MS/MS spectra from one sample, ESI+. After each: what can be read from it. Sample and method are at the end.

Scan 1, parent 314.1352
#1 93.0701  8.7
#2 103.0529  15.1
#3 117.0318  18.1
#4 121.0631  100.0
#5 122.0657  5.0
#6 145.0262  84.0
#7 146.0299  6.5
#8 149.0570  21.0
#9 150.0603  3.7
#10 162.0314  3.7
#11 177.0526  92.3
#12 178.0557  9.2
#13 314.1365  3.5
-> By mass alone: 93.0701 C7H9+. Ranked ion formulas (unconfirmed): C13H20N3O6+ (83% of fragment height). tR 3.9 min.

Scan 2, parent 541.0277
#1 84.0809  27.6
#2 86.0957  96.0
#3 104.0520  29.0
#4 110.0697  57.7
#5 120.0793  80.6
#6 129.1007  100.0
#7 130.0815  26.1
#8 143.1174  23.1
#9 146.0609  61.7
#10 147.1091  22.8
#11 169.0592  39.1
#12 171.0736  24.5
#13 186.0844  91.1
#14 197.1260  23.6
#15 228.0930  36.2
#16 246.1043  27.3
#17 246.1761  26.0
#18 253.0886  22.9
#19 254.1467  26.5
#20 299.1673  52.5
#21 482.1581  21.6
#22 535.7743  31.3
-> By mass alone: 86.0957 C5H12N+, 84.0809 C5H10N+. tR 4.0 min.

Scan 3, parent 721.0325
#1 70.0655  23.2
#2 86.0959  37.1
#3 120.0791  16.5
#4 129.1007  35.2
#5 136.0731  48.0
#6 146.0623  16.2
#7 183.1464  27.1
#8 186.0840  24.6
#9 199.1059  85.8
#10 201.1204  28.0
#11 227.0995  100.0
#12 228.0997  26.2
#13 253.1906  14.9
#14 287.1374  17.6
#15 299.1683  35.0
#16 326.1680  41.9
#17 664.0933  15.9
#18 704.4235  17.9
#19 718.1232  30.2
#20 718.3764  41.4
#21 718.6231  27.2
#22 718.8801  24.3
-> By mass alone: 86.0959 C5H12N+, 70.0655 C4H8N+. tR 4.0 min.

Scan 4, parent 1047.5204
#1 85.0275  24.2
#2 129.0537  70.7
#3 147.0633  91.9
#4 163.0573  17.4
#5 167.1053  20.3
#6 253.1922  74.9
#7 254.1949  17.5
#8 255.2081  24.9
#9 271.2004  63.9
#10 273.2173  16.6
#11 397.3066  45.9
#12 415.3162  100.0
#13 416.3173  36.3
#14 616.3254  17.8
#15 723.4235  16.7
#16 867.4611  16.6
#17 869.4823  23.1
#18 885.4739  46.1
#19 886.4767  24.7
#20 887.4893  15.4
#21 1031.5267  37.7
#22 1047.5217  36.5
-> Neutral losses: C6H12O6 to 867.4611. tR 4.1 min.

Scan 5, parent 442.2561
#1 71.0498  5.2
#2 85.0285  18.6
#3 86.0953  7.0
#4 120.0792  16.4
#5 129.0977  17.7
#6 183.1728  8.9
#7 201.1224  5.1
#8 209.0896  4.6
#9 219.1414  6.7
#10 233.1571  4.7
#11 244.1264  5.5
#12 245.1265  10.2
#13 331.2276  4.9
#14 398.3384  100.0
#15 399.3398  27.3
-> By mass alone: 86.0953 C5H12N+, 85.0285 C4H5O2+, 71.0498 C4H7O+. tR 4.1 min.

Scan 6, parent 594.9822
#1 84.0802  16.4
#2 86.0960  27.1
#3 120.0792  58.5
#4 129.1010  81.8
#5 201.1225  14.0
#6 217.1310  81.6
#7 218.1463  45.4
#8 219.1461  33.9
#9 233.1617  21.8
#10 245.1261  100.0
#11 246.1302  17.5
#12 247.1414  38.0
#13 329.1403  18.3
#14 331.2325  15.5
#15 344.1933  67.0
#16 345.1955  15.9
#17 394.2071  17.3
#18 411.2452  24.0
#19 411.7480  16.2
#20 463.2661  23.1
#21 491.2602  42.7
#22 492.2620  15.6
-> By mass alone: 86.0960 C5H12N+, 84.0802 C5H10N+. tR 4.2 min.

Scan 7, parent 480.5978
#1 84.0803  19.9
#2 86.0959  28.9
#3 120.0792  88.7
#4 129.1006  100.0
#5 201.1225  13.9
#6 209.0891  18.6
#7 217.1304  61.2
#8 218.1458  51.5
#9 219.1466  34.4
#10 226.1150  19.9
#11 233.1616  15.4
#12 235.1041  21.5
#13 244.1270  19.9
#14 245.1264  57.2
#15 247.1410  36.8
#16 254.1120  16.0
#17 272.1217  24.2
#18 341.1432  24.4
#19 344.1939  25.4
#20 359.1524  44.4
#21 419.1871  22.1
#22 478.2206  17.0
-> By mass alone: 86.0959 C5H12N+, 84.0803 C5H10N+. tR 4.2 min.

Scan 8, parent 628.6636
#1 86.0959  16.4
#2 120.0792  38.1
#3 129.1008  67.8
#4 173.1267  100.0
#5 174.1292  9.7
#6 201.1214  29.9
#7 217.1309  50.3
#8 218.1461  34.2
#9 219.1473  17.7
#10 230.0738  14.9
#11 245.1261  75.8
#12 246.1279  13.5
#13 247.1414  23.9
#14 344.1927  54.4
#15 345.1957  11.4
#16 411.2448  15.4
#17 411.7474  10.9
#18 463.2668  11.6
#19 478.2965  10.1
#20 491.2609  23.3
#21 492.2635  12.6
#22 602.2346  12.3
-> By mass alone: 86.0959 C5H12N+. tR 4.2 min.

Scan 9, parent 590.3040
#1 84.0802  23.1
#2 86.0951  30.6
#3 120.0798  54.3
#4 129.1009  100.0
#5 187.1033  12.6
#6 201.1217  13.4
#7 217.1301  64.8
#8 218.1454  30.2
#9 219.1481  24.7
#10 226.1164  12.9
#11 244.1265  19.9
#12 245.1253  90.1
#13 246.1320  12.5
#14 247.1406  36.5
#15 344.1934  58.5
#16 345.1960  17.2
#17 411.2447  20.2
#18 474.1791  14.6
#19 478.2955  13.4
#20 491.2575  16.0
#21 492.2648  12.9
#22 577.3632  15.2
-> By mass alone: 84.0802 C5H10N+. tR 4.2 min.

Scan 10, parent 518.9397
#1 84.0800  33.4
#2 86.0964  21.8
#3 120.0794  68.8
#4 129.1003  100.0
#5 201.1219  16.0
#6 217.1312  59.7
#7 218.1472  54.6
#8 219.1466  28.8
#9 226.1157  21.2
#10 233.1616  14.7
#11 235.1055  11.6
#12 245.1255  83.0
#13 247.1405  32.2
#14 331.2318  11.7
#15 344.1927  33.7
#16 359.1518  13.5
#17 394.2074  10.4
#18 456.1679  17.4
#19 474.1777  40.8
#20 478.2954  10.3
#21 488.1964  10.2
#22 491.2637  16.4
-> By mass alone: 86.0964 C5H12N+, 84.0800 C5H10N+. tR 4.3 min.

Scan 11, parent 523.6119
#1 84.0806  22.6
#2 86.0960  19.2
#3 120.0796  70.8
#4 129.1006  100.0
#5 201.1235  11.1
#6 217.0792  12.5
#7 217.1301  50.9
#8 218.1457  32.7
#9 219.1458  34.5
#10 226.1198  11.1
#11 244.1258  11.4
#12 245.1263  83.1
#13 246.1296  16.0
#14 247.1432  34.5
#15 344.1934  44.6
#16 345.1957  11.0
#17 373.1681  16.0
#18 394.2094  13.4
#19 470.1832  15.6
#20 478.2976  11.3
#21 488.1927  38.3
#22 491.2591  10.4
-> By mass alone: 86.0960 C5H12N+, 84.0806 C5H10N+. tR 4.3 min.

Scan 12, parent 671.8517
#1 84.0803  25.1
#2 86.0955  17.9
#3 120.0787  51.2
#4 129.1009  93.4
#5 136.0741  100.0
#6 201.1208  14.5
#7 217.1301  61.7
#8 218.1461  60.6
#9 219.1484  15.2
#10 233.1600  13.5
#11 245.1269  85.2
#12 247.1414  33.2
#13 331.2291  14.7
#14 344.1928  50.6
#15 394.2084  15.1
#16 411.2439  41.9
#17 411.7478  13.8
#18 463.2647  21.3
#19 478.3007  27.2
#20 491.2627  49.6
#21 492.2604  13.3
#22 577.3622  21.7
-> By mass alone: 86.0955 C5H12N+, 84.0803 C5H10N+. tR 4.3 min.

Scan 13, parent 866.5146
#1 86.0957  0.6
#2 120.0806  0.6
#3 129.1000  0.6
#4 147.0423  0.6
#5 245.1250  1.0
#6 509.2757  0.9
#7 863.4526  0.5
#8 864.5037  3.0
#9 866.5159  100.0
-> By mass alone: 120.0806 C8H10N+, 86.0957 C5H12N+. tR 4.3 min.

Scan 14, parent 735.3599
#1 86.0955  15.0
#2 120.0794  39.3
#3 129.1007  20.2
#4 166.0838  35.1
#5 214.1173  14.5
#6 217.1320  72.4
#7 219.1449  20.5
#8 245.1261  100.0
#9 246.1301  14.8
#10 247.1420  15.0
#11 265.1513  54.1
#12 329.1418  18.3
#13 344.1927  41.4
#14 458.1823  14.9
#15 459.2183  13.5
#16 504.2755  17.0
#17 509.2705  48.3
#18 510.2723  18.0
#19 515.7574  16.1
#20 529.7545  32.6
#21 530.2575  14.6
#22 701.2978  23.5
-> By mass alone: 86.0955 C5H12N+. tR 4.4 min.

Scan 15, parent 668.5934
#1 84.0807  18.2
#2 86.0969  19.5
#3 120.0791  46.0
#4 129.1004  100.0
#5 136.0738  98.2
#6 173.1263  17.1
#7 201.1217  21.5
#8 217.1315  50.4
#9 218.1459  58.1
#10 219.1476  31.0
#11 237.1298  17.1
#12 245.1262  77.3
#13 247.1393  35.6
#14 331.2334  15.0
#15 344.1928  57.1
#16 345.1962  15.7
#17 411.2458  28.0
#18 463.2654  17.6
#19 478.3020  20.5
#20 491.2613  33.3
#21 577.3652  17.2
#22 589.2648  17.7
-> By mass alone: 86.0969 C5H12N+, 84.0807 C5H10N+. tR 4.4 min.

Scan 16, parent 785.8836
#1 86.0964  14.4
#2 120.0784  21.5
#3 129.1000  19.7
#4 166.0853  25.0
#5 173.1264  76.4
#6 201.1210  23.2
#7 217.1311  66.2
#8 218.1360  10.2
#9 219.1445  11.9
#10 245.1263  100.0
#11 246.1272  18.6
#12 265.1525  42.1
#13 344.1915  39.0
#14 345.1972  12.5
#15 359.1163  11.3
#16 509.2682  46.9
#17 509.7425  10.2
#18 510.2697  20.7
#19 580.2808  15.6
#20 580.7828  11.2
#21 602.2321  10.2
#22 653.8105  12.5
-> By mass alone: 86.0964 C5H12N+. tR 4.4 min.

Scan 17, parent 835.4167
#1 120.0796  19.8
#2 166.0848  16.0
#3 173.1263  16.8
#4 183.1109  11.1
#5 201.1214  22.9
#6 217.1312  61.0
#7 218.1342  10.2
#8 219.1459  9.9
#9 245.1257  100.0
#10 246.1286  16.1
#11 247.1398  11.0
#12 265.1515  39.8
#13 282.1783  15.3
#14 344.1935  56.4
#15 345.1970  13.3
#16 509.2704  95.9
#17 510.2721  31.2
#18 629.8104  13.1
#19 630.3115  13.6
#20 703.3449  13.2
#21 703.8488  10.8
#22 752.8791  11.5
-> Unassigned. tR 4.4 min.

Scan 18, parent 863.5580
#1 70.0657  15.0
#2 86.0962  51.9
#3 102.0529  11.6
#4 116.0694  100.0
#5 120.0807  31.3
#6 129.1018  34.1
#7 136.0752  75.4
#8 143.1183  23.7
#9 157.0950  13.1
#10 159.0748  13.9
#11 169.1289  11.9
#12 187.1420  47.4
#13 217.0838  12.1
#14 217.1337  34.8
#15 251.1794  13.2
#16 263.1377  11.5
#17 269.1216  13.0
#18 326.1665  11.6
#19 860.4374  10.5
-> By mass alone: 143.1183 C7H15N2O+, 120.0807 C8H10N+, 116.0694 C5H10NO2+, 86.0962 C5H12N+, 70.0657 C4H8N+. tR 4.4 min.

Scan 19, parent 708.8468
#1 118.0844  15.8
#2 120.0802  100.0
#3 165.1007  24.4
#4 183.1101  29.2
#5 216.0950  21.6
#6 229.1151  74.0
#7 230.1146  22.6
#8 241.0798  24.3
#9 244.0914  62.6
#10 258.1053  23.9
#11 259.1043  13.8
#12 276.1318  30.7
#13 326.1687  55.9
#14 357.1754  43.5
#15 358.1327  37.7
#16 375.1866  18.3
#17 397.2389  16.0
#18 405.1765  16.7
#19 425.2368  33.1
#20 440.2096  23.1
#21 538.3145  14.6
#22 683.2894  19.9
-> By mass alone: 120.0802 C8H10N+. tR 4.6 min.

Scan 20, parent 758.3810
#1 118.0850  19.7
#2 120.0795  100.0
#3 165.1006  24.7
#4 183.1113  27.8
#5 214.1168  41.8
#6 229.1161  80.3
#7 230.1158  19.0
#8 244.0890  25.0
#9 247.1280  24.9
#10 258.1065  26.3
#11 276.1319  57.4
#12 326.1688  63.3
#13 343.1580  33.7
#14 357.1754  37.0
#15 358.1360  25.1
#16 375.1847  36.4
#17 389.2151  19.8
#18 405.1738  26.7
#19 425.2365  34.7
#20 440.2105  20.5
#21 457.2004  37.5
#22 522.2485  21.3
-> By mass alone: 118.0850 C5H12NO2+. tR 4.7 min.

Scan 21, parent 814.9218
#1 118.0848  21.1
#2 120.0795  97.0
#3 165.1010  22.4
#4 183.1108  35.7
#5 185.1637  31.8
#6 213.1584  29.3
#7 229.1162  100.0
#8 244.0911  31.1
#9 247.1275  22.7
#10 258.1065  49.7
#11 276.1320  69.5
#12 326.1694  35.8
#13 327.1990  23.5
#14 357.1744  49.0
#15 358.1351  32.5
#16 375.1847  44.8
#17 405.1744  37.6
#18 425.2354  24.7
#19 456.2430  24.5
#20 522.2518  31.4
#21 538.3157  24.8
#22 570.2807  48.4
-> No confident match or formula. tR 4.8 min.

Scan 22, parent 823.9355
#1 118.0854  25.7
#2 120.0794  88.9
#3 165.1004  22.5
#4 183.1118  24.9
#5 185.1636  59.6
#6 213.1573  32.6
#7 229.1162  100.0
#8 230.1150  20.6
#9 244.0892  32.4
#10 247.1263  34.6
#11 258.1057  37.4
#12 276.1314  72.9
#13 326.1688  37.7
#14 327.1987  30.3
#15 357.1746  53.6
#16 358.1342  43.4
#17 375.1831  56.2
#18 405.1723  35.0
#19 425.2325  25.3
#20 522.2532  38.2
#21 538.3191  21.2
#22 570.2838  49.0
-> By mass alone: 118.0854 C5H12NO2+. tR 4.8 min.

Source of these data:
Sample origin: Solanum tuberosum
MS platform: maXis
Preparation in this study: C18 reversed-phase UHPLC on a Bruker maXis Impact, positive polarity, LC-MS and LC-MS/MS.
Study design: Metabolite profiling of potato samples, probably covering several varieties or preparations with three replicates each. The runs include blanks and standard mixes.
This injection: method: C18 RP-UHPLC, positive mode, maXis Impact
Project: Food potato 2018
